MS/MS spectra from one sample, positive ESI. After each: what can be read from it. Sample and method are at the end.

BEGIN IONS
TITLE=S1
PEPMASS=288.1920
86.097 100 C5H12N+
129.102 34 C6H13N2O+
118.086 23 C5H12NO2+
175.108 16 C7H15N2O3+
72.081 8 C4H10N+
143.118 7 C7H15N2O+
87.100 6
157.097 5 C7H13N2O2+
69.071 5 C5H9+
171.114 5 C8H15N2O2+
70.067 4
120.081 3
130.088 2
END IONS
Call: Tentatively Ile-Gly-Val, CCC(C)C(N)C(=O)NCC(=O)NC(C(=O)O)C(C)C or a related isomer (C13H25N3O4, [M+H]+). Class: Polypeptides. Eluted at 2.5 min.
Ranked candidates for C13H25N3O4 [M+H]+: Ile-Gly-Val, CCC(C)C(N)C(=O)NCC(=O)NC(C(=O)O)C(C)C, p=0.56 | Leu-Gly-Val, CC(C)CC(N)C(=O)NCC(=O)NC(C(=O)O)C(C)C, p=0.06 | not listed, p=0.38

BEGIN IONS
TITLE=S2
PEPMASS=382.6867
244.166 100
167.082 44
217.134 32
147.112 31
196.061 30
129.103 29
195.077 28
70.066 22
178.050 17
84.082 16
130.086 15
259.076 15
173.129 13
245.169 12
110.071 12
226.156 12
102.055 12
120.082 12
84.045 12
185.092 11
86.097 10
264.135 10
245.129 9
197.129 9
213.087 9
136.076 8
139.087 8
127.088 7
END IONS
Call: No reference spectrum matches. Formula: undetermined. Low-mass fragments fit 173.129 C8H17N2O2+, 167.082 C8H11N2O2+, 139.087 C7H11N2O+, 130.086 C6H12NO2+, 129.103 C6H13N2O+, 110.071 C5H8N3+, 102.055 C4H8NO2+, 86.097 C5H12N+, 84.045 C4H6NO+. Eluted at 2.5 min.

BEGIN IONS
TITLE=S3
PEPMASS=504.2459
244.130 100 C10H18N3O4+
197.128 82 C10H17N2O2+
86.097 62 C5H12N+
259.094 53 C10H15N2O6+
102.056 48 C4H8NO2+
241.082 45 C10H13N2O5+
245.187 44 C12H25N2O3+
130.050 43 C5H8NO3+
84.045 39 C4H6NO+
147.077 38 C5H11N2O3+
148.061 38 C5H10NO4+
129.102 31 C6H13N2O+
225.123 29 C9H15N5O2+•
136.076 25 C8H10NO+
233.128 20 C13H17N2O2+
110.070 19
70.065 19 C4H8N+
244.163 16
198.132 16
245.133 16
227.104 15 C10H15N2O4+
213.089 14
226.118 13
260.096 13
132.102 12 C6H14NO2+
116.071 11 C5H10NO2+
84.082 11 C5H10N+
277.101 11
END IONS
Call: Tentative composition C24H34N5O7+. This spectrum alone may not be enough to confirm it. Eluted at 2.6 min.
Ranked candidates for C24H33N5O7 [M+H]+: NC(=O)CCC(NC(=O)C1CCCN1C(=O)C(Cc1ccc(O)cc1)NC(=O)C1CCCN1)C(=O)O (in silico), p=0.10 | not listed, p=0.90

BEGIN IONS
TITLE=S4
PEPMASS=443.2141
86.097 100 C5H12N+
213.087 34 C9H13N2O4+
213.123 33 C10H17N2O3+
129.102 30 C6H13N2O+
84.045 29 C4H6NO+
203.139 27 C9H19N2O3+
195.076 25
229.155 24 C11H21N2O3+
241.083 24 C10H13N2O5+
110.072 18 C5H8N3+
197.128 16 C10H17N2O2+
102.055 16 C4H8NO2+
167.081 15
147.076 15 C5H11N2O3+
70.066 14 C4H8N+
244.128 13
183.149 13 C10H19N2O+
173.128 12 C8H17N2O2+
157.133 12
201.124 11 C9H17N2O3+
84.081 10 C5H10N+
215.138 10
185.128 9 C9H17N2O2+
128.106 9
133.061 9 C4H9N2O3+
227.105 9
199.106 8
308.157 8
END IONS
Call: Tentative composition C19H31N4O8+. A better scan would help confirm this. Eluted at 2.6 min.

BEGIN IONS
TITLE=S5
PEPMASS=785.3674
569.293 100
570.296 33
324.156 25 C15H22N3O5+
785.368 14 C33H53N8O14+ precursor
437.239 13
472.240 11 C19H38NO12+
653.314 10 C29H45N6O11+
552.267 9
296.125 7 C13H18N3O5+
409.244 7
522.221 7
227.103 7 C10H15N2O4+
571.298 5
325.158 5
246.145 5 C10H20N3O4+
296.161 4 C14H22N3O4+
540.231 4
340.188 4
635.305 4
195.113 4
654.314 4
438.243 3
455.248 3
133.060 3
473.244 3
199.070 3
523.225 2
393.177 2
END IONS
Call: Tentative composition C33H53N8O14+. Eluted at 2.5 min.

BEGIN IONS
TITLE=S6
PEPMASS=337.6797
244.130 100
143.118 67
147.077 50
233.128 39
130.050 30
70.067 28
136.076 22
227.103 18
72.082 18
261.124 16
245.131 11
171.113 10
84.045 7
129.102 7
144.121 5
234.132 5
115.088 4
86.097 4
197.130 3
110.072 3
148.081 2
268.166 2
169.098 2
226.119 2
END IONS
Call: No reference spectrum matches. Formula: undetermined. Low-mass fragments fit 136.076 C8H10NO+, 130.050 C5H8NO3+, 129.102 C6H13N2O+. Possible markers: 136.076 (tyrosine immonium). Eluted at 2.6 min.

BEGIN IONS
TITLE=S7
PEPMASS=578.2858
229.155 100 C11H21N2O3+
376.190 34 C16H30N3O5S+
217.119 34 C9H17N2O4+
185.092 28 C8H13N2O3+
312.192 24 C15H26N3O4+
332.128 24 C13H22N3O5S+
514.288 21 C23H40N5O8+ (CH4OS lost)
350.139 21 C13H24N3O6S+
203.102 18 C8H15N2O4+
259.075 17
428.212 16
268.129 16 C12H18N3O4+
230.158 14
70.066 14 C4H8N+
167.082 12 C8H11N2O2+
358.181 12 C16H28N3O4S+
120.048 11 C4H10NOS+
267.135 10 C13H19N2O4+
181.097 10 C9H13N2O2+
331.162 10 C13H23N4O6+
175.108 9 C7H15N2O3+
245.129 9 C14H17N2O2+
148.043 9 C5H10NO2S+
120.082 8 C8H10N+
226.118 8 C10H16N3O3+
288.102 8
515.291 7
245.097 7
END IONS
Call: Ion C24H44N5O9S+, likely [M+H]+ of C24H43N5O9S; structure open. Eluted at 2.5 min.

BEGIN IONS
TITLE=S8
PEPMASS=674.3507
244.130 100 C10H18N3O4+
504.246 17 C24H34N5O7+
233.129 14 C13H17N2O2+
245.132 12
147.076 12 C5H11N2O3+
261.123 8 C14H17N2O3+
268.166 5 C13H22N3O3+
407.193 5 C19H27N4O6+
505.249 4
227.103 4
70.066 3
171.113 3
143.118 3
234.132 2
END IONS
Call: Tentatively CC(N)C(=O)NC(C(=O)N1CCCC1C(=O)NC(Cc1ccc(O)cc1)C(=O)N1CCCC1C(=O)NC(CCC(N)=O)C(=O)O)C(C)C or a related isomer (C32H47N7O9, [M+H]+). Eluted at 2.6 min.
Ranked candidates for C32H47N7O9 [M+H]+: CC(N)C(=O)NC(C(=O)N1CCCC1C(=O)NC(Cc1ccc(O)cc1)C(=O)N1CCCC1C(=O)NC(CCC(N)=O)C(=O)O)C(C)C, p=0.51 | not listed, p=0.49

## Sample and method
Species: Escherichia coli
Mass spectrometer: impact HD
Sample: extract: methanol-water (4:1)
Study: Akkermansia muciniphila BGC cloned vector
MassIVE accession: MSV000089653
